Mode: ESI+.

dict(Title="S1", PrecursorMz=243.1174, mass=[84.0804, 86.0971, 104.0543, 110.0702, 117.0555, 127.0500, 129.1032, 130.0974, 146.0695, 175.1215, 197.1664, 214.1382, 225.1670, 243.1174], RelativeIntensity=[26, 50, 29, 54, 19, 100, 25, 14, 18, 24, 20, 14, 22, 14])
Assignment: Low-mass fragments fit 129.1032 C6H13N2O+, 127.0500 C5H7N2O2+, 86.0971 C5H12N+, 84.0804 C5H10N+. Often a marker: 86.0971 (leucine or isoleucine immonium), 84.0804 (lysine or pipecolate immonium); isomers are possible. Retention time: 0.8 min.

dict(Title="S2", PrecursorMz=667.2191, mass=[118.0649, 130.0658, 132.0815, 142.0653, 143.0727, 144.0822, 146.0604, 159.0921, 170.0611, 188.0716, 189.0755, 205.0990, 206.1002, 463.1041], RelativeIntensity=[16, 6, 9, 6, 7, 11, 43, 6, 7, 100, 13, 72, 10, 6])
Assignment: Low-mass fragments fit 159.0921 C10H11N2+, 142.0653 C10H8N+, 132.0815 C9H10N+, 130.0658 C9H8N+, 118.0649 C8H8N+. Retention time: 1.4 min.

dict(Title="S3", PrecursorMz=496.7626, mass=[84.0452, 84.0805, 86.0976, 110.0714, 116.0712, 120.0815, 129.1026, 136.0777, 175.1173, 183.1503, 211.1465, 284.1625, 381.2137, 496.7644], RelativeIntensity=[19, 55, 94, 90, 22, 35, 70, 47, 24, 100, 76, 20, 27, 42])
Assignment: Low-mass fragments fit 120.0815 C8H10N+, 116.0712 C5H10NO2+, 86.0976 C5H12N+, 84.0805 C5H10N+, 84.0452 C4H6NO+. Often a marker: 120.0815 (phenylalanine immonium), 86.0976 (leucine or isoleucine immonium), 84.0805 (lysine or pipecolate immonium); isomers are possible. Retention time: 2.5 min.

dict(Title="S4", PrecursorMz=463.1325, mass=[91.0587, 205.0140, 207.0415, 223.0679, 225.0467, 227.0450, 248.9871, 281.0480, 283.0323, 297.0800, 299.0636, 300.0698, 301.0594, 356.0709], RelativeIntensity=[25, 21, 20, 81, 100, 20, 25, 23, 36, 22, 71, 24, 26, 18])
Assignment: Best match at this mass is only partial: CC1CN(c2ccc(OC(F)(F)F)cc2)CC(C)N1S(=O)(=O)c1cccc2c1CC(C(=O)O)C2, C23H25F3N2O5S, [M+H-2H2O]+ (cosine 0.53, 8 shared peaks). Retention time: 4.5 min.

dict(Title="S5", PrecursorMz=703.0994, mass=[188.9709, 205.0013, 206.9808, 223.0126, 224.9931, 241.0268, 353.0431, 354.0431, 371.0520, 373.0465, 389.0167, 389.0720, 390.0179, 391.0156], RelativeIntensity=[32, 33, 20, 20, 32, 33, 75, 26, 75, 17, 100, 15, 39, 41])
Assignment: No annotation. Retention time: 4.7 min.

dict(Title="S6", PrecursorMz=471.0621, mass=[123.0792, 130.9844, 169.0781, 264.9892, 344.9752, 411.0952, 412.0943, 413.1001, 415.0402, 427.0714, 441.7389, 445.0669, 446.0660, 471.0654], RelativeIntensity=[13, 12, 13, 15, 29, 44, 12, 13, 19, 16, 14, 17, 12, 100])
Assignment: Neutral losses: CO2 to 427.0714. Retention time: 6.0 min.

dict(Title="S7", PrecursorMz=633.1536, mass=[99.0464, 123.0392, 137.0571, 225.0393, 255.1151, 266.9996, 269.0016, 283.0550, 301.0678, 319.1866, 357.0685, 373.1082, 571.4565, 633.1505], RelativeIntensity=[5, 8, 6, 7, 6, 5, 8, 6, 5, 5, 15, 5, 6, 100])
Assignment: No confident match or formula. Retention time: 7.7 min.

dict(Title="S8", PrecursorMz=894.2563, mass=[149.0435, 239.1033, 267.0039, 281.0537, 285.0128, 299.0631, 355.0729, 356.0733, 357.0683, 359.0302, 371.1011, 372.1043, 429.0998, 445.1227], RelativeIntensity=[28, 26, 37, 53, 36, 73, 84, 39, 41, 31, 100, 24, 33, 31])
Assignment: No annotation. Retention time: 9.3 min.

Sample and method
Sample origin: Eggerthella lenta
MS platform: maXis
Preparation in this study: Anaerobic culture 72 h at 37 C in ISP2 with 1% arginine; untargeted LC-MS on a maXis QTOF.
Run details: method: maXis; time: 72 h; medium: ISP2 with 1% arginine; strain: CC86D54; setting: anaerobic, 37 C
Title: UCSF E lenta cultures of 30 isolates
Repository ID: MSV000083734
